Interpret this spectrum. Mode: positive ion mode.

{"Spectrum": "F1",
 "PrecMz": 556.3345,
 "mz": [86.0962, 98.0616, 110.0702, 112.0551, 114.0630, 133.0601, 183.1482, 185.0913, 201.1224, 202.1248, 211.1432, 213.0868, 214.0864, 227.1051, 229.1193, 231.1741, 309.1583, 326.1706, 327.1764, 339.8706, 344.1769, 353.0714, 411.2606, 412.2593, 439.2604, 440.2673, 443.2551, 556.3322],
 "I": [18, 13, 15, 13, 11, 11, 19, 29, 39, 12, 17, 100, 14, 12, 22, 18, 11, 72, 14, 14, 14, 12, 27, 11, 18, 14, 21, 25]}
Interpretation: Tentative composition C26H46N5O8+. This scan alone may not settle the call. tR 3.7 min.
Fragment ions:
  m/z 556.3322 C26H46N5O8+ (precursor)
  m/z 443.2551 C25H35N2O5+ (loss of CH11N3O3)
  m/z 412.2593 C24H34N3O3+ (loss of C2H12N2O5)
  m/z 344.1769 C10H26N5O8+
  m/z 326.1706 C15H24N3O5+
  m/z 309.1583 C16H23NO5+•
  m/z 231.1741 C16H23O+
  m/z 229.1193 C10H17N2O4+
  m/z 214.0864 C13H12NO2+
  m/z 213.0868 C9H13N2O4+
  m/z 211.1432 C11H19N2O2+
  m/z 201.1224 C9H17N2O3+
  m/z 185.0913 C8H13N2O3+
  m/z 183.1482 C10H19N2O+
  m/z 133.0601 C4H9N2O3+
  m/z 110.0702 C5H8N3+
  m/z 86.0962 C5H12N+

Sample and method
Organism or sample type: Pseudomonas aeruginosa
MS platform: maXis
Treatment: bicarbonate
Strain: PACF09
Project: Bicarbonate and Pseudomonas 3D
MassIVE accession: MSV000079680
